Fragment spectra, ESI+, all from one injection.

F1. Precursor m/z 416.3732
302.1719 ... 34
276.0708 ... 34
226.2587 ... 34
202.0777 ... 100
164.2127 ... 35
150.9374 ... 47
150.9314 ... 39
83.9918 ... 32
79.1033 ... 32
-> Ion formula probably C24H50NO4+. Some main peaks are unassigned, so the spectrum may be mixed. Elutes at 5.3 min. Energy setting: 25.

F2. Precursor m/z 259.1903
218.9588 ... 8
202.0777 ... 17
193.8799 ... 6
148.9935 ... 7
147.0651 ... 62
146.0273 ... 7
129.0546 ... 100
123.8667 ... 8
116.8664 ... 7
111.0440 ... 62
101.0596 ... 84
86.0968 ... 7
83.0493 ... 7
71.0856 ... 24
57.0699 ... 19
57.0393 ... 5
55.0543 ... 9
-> Likely Mono(2-ethylhexyl) adipate, CCCCC(CC)COC(=O)CCCCC(=O)O or a close isomer (C14H26O4, [M+H]+). (p = 0.82). Elutes at 5.3 min. Energy setting: 25.
Ranked candidates for C14H26O4 [M+H]+: Mono(2-ethylhexyl) adipate, CCCCC(CC)COC(=O)CCCCC(=O)O: 20%; Diisobutyl adipate, CC(C)COC(=O)CCCCC(=O)OCC(C)C: 4%; something else: 76%
Peak formulas, by exact mass: m/z 55.0543 C4H7+; m/z 57.0699 C4H9+; m/z 71.0856 C5H11+; m/z 83.0493 C5H7O+; m/z 101.0596 C5H9O2+; m/z 111.0440 C6H7O2+; m/z 129.0546 C6H9O3+; m/z 147.0651 C6H11O4+

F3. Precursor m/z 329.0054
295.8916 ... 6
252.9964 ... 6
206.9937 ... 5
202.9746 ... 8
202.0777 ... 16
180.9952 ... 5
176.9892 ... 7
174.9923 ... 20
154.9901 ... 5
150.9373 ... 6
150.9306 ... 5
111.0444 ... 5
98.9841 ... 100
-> Ion formula probably C9H19Cl3O4P+. What was isolated is the M+2 isotope of that ion. (p = 0.72). Elutes at 5.4 min. Energy setting: 25.

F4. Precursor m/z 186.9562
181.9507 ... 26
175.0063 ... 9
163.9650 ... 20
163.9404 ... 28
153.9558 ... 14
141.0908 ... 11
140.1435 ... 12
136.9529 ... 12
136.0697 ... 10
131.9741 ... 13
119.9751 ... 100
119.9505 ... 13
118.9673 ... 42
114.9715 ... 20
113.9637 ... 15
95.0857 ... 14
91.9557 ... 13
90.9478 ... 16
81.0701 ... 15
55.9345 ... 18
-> Reads as inorganic or metal-containing ion. (p = 0.80). Elutes at 5.5 min. Energy setting: 25.

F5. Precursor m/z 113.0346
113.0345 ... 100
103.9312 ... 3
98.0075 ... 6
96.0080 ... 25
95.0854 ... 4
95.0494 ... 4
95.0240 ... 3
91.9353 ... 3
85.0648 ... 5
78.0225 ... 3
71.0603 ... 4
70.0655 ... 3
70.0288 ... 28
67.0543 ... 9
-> Ion formula probably C4H5N2O2+. This spectrum alone may not be enough to confirm it. (p = 0.74). Elutes at 5.6 min. Energy setting: 25.
Ranked candidates for C4H4N2O2 [M+H]+: Uracil, O=c1cc[nH]c(=O)[nH]1: 30%; something else: 70%
Peak formulas, by exact mass: m/z 70.0288 C3H4NO+ (loss of HNCO); m/z 95.0240 C4H3N2O+ (loss of H2O); m/z 96.0080 C4H2NO2+ (loss of NH3); m/z 113.0345 precursor

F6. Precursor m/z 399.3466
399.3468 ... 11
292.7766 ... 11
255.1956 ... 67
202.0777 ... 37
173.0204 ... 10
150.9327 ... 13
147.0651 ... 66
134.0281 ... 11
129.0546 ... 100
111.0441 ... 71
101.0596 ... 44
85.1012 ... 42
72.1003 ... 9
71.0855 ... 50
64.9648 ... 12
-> Likely formula C24H46O4 ([M+H]+, ion C24H47O4+). Class: Fatty Acyls. (p = 0.99). Elutes at 5.6 min. Energy setting: 25.
Ranked candidates for C24H46O4 [M+H]+: bis(7-methyloctyl) hexanedioate, CC(C)CCCCCCOC(=O)CCCCC(=O)OCCCCCCC(C)C: 21%; bis(3,5,5-trimethylhexyl) hexanedioate, CC(CCOC(=O)CCCCC(=O)OCCC(C)CC(C)(C)C)CC(C)(C)C: 5%; something else: 74%
Peak formulas, by exact mass: m/z 71.0855 C5H11+; m/z 85.1012 C6H13+; m/z 101.0596 C5H9O2+; m/z 111.0441 C6H7O2+; m/z 129.0546 C6H9O3+; m/z 147.0651 C6H11O4+; m/z 255.1956 C15H27O3+; m/z 399.3468 precursor

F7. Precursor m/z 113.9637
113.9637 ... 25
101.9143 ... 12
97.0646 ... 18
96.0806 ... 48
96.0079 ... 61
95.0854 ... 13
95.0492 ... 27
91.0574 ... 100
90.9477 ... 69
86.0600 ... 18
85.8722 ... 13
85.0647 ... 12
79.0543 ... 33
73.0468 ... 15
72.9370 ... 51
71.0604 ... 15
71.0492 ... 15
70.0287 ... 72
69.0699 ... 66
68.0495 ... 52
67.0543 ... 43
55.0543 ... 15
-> Probably not a sample metabolite as such: iron adduct ion, FeC2H4NO+. (p = 0.90). Elutes at 5.6 min. Energy setting: 25.

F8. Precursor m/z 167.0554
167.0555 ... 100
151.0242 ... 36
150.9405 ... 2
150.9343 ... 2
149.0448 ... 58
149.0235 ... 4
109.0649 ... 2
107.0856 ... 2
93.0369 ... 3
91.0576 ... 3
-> Reads as siloxane background ion. (p = 0.95). Elutes at 5.6 min. Energy setting: 25.

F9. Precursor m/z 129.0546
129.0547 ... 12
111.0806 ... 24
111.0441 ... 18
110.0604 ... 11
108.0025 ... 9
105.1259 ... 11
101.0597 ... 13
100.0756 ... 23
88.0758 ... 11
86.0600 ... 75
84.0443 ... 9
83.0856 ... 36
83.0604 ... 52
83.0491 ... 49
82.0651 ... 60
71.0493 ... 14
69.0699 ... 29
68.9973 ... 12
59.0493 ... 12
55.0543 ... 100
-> Likely formula C6H8O3 ([M+H]+, ion C6H9O3+). Elutes at 5.7 min. Energy setting: 25.

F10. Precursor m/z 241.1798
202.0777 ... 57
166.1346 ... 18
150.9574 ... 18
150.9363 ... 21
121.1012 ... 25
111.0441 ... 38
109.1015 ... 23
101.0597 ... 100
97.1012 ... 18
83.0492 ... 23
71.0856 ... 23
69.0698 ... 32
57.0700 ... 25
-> Ion formula probably C14H25O3+. (p = 0.80). Elutes at 5.8 min. Energy setting: 25.
Peak formulas, by exact mass: m/z 57.0700 C4H9+; m/z 69.0698 C5H9+; m/z 71.0856 C5H11+; m/z 83.0492 C5H7O+; m/z 97.1012 C7H13+; m/z 101.0597 C5H9O2+; m/z 109.1015 C8H13+; m/z 111.0441 C6H7O2+; m/z 121.1012 C9H13+

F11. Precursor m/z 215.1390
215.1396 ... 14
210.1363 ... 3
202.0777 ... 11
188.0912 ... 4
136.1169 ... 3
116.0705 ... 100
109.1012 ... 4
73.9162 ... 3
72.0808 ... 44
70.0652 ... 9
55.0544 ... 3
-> Likely Valylproline, CC(C)C(N)C(=O)N1CCCC1C(=O)O or a close isomer (C10H18N2O3, [M+H]+). (p = 0.75). Elutes at 5.9 min. Energy setting: 25.
Ranked candidates for C10H18N2O3 [M+H]+: Valylproline, CC(C)C(N)C(=O)N1CCCC1C(=O)O: 75%; something else: 25%
Peak formulas, by exact mass: m/z 70.0652 C4H8N+; m/z 72.0808 C4H10N+; m/z 116.0705 C5H10NO2+ (loss of C5H9NO); m/z 215.1396 precursor

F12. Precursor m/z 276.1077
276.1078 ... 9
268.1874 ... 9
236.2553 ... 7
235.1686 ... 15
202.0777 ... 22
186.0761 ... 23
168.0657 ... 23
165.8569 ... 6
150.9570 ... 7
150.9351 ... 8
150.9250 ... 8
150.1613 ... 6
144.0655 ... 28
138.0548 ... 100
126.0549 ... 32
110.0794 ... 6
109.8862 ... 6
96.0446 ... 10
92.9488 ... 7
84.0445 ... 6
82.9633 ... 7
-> Tentatively N-Acetylmuramic Acid, CC(=O)NC1C(O)OC(CO)C(O)C1OC(C)C(=O)O or a related isomer (C11H19NO8, [M+H-H2O]+). This ion alone may not settle the call. (p = 0.53). Elutes at 5.9 min. Energy setting: 25.
Peak formulas, by exact mass: m/z 84.0445 C4H6NO+; m/z 96.0446 C5H6NO+; m/z 126.0549 C6H8NO2+; m/z 138.0548 C7H8NO2+; m/z 144.0655 C6H10NO3+; m/z 168.0657 C8H10NO3+; m/z 186.0761 C8H12NO4+ (loss of C3H6O3); m/z 276.1078 precursor

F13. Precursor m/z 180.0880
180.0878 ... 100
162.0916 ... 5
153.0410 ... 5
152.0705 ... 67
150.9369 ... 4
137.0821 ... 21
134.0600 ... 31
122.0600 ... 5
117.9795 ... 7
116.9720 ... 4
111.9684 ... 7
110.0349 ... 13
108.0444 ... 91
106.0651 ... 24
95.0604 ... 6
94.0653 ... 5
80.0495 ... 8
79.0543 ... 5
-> Tentatively CN(C)c1nc2nc[nH]c2c(=O)[nH]1 or a related isomer (C7H9N5O, [M+H]+). (p = 0.51) The spectrum may be mixed. Elutes at 5.9 min. Energy setting: 25.
Ranked candidates for C7H9N5O [M+H]+: CN(C)c1nc2nc[nH]c2c(=O)[nH]1: 41%; something else: 59%
Peak formulas, by exact mass: m/z 80.0495 C5H6N+; m/z 95.0604 C5H7N2+ (loss of C2H3N3O); m/z 110.0349 C4H4N3O+ (loss of C3H6N2); m/z 137.0821 C6H9N4+ (loss of HNCO); m/z 180.0878 precursor

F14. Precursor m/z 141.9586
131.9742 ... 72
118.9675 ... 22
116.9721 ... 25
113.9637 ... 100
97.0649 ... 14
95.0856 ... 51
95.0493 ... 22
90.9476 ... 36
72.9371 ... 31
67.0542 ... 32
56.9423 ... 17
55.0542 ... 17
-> Reads as inorganic or metal-containing ion. (p = 0.80). Elutes at 5.9 min. Energy setting: 25.

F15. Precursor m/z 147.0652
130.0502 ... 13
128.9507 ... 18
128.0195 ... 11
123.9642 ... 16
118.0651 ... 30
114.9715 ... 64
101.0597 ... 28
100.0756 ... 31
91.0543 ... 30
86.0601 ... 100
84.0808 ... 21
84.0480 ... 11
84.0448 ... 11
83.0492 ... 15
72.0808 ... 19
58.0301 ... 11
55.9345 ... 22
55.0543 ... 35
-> Mass differences fit CH2O2 to 101.0597, CH2O2 + H2O to 83.0492. By mass alone: 101.0597 C5H9O2+, 86.0601 C4H8NO+, 84.0808 C5H10N+, 84.0448 C4H6NO+, 83.0492 C5H7O+, 55.0543 C4H7+. Elutes at 5.9 min. Energy setting: 25.

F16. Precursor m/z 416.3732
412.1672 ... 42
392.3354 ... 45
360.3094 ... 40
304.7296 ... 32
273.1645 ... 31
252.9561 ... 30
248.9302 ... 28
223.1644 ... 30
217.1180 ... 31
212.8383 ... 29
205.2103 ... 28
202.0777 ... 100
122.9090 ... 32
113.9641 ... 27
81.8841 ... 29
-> Ion formula probably C24H50NO4+. A better scan would help confirm this. Some main peaks are unassigned, so the spectrum may be mixed. Elutes at 6.0 min. Energy setting: 25.

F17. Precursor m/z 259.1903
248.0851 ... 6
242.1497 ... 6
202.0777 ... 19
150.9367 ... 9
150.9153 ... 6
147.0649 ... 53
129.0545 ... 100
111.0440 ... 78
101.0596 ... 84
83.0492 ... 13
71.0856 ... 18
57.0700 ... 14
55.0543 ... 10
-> Likely Mono(2-ethylhexyl) adipate, CCCCC(CC)COC(=O)CCCCC(=O)O or a close isomer (C14H26O4, [M+H]+). (p = 0.82). Elutes at 6.1 min. Energy setting: 25.
Ranked candidates for C14H26O4 [M+H]+: Mono(2-ethylhexyl) adipate, CCCCC(CC)COC(=O)CCCCC(=O)O: 20%; Diisobutyl adipate, CC(C)COC(=O)CCCCC(=O)OCC(C)C: 4%; something else: 76%
Peak formulas, by exact mass: m/z 55.0543 C4H7+; m/z 57.0700 C4H9+; m/z 71.0856 C5H11+; m/z 83.0492 C5H7O+; m/z 101.0596 C5H9O2+; m/z 111.0440 C6H7O2+; m/z 129.0545 C6H9O3+; m/z 147.0649 C6H11O4+

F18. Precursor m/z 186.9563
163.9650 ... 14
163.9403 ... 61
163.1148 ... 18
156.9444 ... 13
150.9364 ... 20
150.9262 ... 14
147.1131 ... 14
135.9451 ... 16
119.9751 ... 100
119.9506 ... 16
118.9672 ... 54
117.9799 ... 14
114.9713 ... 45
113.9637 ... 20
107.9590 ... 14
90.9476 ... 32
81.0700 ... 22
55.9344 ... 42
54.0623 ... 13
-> Reads as inorganic or metal-containing ion. (p = 0.80). Elutes at 6.1 min. Energy setting: 25.

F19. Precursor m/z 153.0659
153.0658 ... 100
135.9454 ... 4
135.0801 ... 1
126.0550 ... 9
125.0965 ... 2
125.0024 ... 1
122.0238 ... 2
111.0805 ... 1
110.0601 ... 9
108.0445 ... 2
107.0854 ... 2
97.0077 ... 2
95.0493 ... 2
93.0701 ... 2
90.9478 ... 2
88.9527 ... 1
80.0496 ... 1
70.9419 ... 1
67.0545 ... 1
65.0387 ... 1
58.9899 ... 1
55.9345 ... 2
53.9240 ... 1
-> Tentatively N1-Methyl-2-pyridone-5-carboxamide, Cn1cc(C(N)=O)ccc1=O (C7H8N2O2, [M+H]+). (p = 0.68). Elutes at 6.2 min. Energy setting: 25.
Ranked candidates: N1-Methyl-2-pyridone-5-carboxamide, Cn1cc(C(N)=O)ccc1=O as [M+H]+: 68%; 5-hydroxy-1-methylpyridin-1-ium-3-carboxamide, C[n+]1cc(O)cc(C(N)=O)c1 as [M]+: 4%; something else: 28%
Peak formulas, by exact mass: m/z 65.0387 C5H5+ (loss of C2H4N2O2); m/z 67.0545 C5H7+ (loss of C2H2N2O2); m/z 80.0496 C5H6N+ (loss of C2H3NO2); m/z 95.0493 C6H7O+ (loss of CH2N2O); m/z 108.0445 C6H6NO+ (loss of CH3NO); m/z 110.0601 C6H8NO+ (loss of HNCO); m/z 122.0238 C6H4NO2+ (loss of CH5N); m/z 126.0550 C6H8NO2+ (loss of HCN); m/z 153.0658 precursor

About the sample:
Organism: Homo sapiens
MS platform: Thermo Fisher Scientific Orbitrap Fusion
Clinical group: maternal vitamin D deficient (25-D <20 ng/mL)
Extract: methanol
Material: infant stool
This injection: vitamin d status: Low; chromatography: Reversed phase; Phenomenex Luna C18 (100 mm x 1 mm, 3-micron, 100 angstrom Pore); sample source: Infant Stool MS Ionization
Data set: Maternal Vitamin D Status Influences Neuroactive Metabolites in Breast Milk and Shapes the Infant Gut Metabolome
